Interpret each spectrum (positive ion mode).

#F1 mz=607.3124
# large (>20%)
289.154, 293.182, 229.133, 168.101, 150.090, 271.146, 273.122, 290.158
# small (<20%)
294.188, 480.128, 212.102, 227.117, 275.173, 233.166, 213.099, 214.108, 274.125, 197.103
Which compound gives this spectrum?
Best ion formula, uncertain: C33H43N4O7+. A better scan would help confirm this. tR 3.3 min.
Peaks: 150.090 = C9H12NO+; 168.101 = C9H14NO2+; 212.102 = C9H14N3O3+; 227.117 = C14H15N2O+; 271.146 = C21H19+; 273.122 = C15H17N2O3+; 275.173 = C16H23N2O2+; 289.154 = C16H21N2O3+
Possible structures for C33H42N4O7 [M+H]+ (probability): C=CC1=C(C)C(Cc2[nH]c(Cc3[nH]c(C=C4NC(=O)C(C)C4CC)c(C)c3CC(O)C(=O)O)c(CCC(=O)O)c2C)NC1=O, p=0.09; CCC1=C(C)C(Cc2[nH]c(CC34NC(C=C5NC(=O)C(C)C5CC)=C(C)C3(CCC(=O)O)O4)c(CCC(=O)O)c2C)=NC1=O, p=0.05; CCC1=C(C)C(Cc2[nH]c(CC3=C(CCC(=O)O)C(=CO)C(C=C4NC(=O)C(C)C4CC)N3)c(CCC(=O)O)c2C)=NC1=O, p=0.05; other, p=0.81

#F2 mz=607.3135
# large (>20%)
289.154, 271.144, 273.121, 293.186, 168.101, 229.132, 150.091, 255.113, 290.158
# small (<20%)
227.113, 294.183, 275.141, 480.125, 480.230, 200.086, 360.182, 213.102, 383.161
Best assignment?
Best ion formula, uncertain: C33H43N4O7+. A better scan would help confirm this. tR 3.4 min.
Peaks: 168.101 = C9H14NO2+; 200.086 = C4H14N3O6+; 229.132 = C14H17N2O+; 273.121 = C15H17N2O3+; 275.141 = C20H19O+; 289.154 = C16H21N2O3+; 293.186 = C19H23N3+•; 294.183 = C20H24NO+; 383.161 = C26H23O3+
Possible structures for C33H42N4O7 [M+H]+ (probability): C=CC1=C(C)C(Cc2[nH]c(Cc3[nH]c(C=C4NC(=O)C(C)C4CC)c(C)c3CC(O)C(=O)O)c(CCC(=O)O)c2C)NC1=O, p=0.07; CCC1=C(C)C(Cc2[nH]c(CC34NC(C=C5NC(=O)C(C)C5CC)=C(C)C3(CCC(=O)O)O4)c(CCC(=O)O)c2C)=NC1=O, p=0.04; CCC1=C(C)C(Cc2[nH]c(CC3=C(CCC(=O)O)C(=CO)C(C=C4NC(=O)C(C)C4CC)N3)c(CCC(=O)O)c2C)=NC1=O, p=0.04; other, p=0.85

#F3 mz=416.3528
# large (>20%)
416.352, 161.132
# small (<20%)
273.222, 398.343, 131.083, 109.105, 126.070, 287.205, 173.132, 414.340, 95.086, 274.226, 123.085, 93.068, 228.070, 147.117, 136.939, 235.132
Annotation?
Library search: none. Formula: undetermined. By mass alone: 173.132 C13H17+, 147.117 C11H15+, 93.068 C7H9+. tR 3.4 min.

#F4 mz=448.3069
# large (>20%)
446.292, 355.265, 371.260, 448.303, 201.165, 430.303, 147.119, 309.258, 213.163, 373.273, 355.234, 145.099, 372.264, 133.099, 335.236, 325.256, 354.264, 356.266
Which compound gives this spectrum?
Composition C26H42NO5+; not identified further. A better scan would help confirm this. tR 3.4 min.

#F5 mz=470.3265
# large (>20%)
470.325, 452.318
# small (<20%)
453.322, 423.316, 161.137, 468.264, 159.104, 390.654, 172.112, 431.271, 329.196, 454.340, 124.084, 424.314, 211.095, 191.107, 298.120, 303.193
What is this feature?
Best ion formula, uncertain: C29H44NO4+. A better scan would help confirm this. tR 3.4 min.

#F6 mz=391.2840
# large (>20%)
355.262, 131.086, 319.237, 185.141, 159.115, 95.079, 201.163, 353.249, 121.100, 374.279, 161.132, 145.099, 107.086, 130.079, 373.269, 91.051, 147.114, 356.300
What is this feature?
Composition C24H39O4+; not identified further. tR 3.4 min.

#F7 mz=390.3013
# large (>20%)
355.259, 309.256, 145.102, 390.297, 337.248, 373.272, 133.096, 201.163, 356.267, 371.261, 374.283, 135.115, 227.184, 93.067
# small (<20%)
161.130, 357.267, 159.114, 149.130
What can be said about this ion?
Composition C24H40NO3+; not identified further. A better scan would help confirm this. tR 3.5 min.

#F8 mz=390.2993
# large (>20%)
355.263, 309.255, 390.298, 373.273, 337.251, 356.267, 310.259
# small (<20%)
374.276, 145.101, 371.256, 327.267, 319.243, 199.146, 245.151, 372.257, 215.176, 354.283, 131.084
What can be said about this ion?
Best ion formula, uncertain: C24H40NO3+. A better scan would help confirm this. tR 3.5 min.

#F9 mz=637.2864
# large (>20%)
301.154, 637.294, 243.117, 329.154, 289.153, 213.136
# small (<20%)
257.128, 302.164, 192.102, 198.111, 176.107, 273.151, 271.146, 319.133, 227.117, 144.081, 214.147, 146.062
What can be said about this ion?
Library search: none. Formula: undetermined. tR 3.5 min.

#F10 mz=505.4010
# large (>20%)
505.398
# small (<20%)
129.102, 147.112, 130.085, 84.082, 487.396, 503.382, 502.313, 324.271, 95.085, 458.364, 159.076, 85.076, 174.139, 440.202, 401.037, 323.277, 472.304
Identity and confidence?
Composition C30H53N2O4+; not identified further. A better scan would help confirm this. tR 3.5 min.

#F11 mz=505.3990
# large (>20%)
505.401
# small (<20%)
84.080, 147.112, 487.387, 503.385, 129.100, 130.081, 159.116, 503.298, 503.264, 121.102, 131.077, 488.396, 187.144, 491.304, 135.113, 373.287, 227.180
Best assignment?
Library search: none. Ranked ion formulas (unconfirmed): C30H53N2O4+ (score 0.89, explains 41%). The first would be C30H52N2O4 as [M+H]+. Assuming C30H53N2O4+: fragments: 487.387 C30H51N2O3+, 373.287 C28H37+, 187.144 C9H19N2O2+, 159.116 C12H15+, 147.112 C6H15N2O2+, 129.100 C6H13N2O+, 84.080 C5H10N+. Losses from the precursor: H2O to 487.387. tR 3.5 min.

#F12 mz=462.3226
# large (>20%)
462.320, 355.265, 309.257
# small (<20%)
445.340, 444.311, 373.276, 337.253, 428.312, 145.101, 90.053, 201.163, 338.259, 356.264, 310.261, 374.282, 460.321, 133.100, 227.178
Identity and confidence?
Composition C27H44NO5+; not identified further. A better scan would help confirm this. tR 3.5 min.

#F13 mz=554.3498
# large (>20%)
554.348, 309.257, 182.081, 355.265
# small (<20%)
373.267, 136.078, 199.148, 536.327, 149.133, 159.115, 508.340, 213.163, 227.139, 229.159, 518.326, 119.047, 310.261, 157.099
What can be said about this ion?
Best ion formula, uncertain: C30H52NO6S+. tR 3.6 min.
Peaks: 136.078 = C5H14NOS+; 159.115 = C12H15+; 182.081 = C9H12NO3+; 213.163 = C16H21+; 229.159 = C13H25OS+; 309.257 = C23H33+; 355.265 = C21H39O2S+; 508.340 = C29H50NO4S+ (loss of CH2O2); 518.326 = C30H48NO4S+ (loss of 2 H2O); 554.348 = C30H52NO6S+ (precursor)
Possible structures for C30H51NO6S [M+H]+ (probability): COC(=O)C(CCSC)NC(=O)CCC(C)C1CCC2C3C(O)CC4CC(O)CCC4(C)C3CC(O)C12C, p=0.08; CC(CCC(=O)NC1CCCCC1S(=O)(=O)O)C1CCC2C3CCC4CC(O)CCC4(C)C3CC(O)C12C, p=0.03; other, p=0.89

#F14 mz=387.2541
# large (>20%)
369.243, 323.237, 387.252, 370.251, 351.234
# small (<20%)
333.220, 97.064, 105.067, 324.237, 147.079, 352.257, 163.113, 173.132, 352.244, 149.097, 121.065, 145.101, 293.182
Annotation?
Composition C24H35O4+; not identified further. A better scan would help confirm this. tR 3.6 min.

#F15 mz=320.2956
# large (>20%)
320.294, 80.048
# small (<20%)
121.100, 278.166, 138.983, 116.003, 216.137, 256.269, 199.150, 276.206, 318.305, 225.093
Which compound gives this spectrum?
Best ion formula, uncertain: C21H38NO+. A better scan would help confirm this. tR 3.6 min.
Peaks: 80.048 = C5H6N+; 121.100 = C9H13+; 320.294 = C21H38NO+ (precursor)

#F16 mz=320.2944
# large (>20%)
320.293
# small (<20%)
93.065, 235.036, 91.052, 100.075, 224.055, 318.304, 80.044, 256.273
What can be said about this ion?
Best ion formula, uncertain: C21H38NO+. A better scan would help confirm this. tR 3.6 min.

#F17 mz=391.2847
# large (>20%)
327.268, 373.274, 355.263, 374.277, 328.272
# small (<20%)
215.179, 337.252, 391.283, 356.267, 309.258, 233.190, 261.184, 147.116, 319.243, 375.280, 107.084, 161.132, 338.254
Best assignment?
Composition C24H39O4+; not identified further. A better scan would help confirm this. tR 3.7 min.

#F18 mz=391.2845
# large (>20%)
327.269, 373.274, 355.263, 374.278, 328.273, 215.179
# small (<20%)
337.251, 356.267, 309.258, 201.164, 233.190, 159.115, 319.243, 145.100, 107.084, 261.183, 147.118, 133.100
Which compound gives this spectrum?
Composition C24H39O4+; not identified further. A better scan would help confirm this. tR 3.7 min.

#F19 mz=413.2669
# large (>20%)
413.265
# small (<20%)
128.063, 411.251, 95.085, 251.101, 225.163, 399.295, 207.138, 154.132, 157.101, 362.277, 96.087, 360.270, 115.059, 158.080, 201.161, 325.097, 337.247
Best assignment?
Best ion formula, uncertain: C24H38NaO4+. A better scan would help confirm this. tR 3.7 min.

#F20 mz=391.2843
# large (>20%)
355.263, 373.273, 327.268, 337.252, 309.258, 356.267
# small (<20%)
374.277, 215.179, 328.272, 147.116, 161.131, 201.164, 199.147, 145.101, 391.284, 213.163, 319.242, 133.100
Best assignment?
Composition C24H39O4+; not identified further. A better scan would help confirm this. tR 3.7 min.

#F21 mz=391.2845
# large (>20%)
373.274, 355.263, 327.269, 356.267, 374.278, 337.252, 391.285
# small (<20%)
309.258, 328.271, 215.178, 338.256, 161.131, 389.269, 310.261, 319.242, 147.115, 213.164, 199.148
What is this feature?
Best ion formula, uncertain: C24H39O4+. A better scan would help confirm this. tR 3.8 min.

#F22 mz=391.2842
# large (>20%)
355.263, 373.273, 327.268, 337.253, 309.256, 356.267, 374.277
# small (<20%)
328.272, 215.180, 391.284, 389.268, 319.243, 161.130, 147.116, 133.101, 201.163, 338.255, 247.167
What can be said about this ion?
Composition C24H39O4+; not identified further. A better scan would help confirm this. tR 3.8 min.

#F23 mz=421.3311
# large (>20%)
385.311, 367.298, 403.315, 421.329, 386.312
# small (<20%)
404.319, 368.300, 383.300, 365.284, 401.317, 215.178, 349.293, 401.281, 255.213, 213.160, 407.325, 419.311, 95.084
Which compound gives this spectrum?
Composition C26H45O4+; not identified further. tR 3.8 min.

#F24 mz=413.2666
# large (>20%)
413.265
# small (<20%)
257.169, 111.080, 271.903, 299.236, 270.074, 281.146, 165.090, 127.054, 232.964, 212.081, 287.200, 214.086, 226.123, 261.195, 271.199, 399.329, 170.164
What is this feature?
Best ion formula, uncertain: C24H38NaO4+. A better scan would help confirm this. tR 3.8 min.

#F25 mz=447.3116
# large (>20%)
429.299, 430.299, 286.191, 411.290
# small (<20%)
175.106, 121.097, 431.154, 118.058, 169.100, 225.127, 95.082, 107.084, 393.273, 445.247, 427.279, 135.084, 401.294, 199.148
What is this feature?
Best ion formula, uncertain: C27H43O5+. A better scan would help confirm this. tR 3.8 min.

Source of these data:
Sample origin: Homo sapiens
Mass spectrometer: maXis
Study design: Fecal samples from a twin cohort were analysed by untargeted LC-MS to find non-invasive biomarkers of disease severity in non-alcoholic fatty liver disease. Healthy participants are compared with people with liver cirrhosis.
Sample metadata: material: feces; clinical group: liver cirrhosis; method: reverse phase C18, ESI positive, maXis II; extract: methanol-water (1:1)
Data set: twin study
Tags: fecal, NAFLD, twins
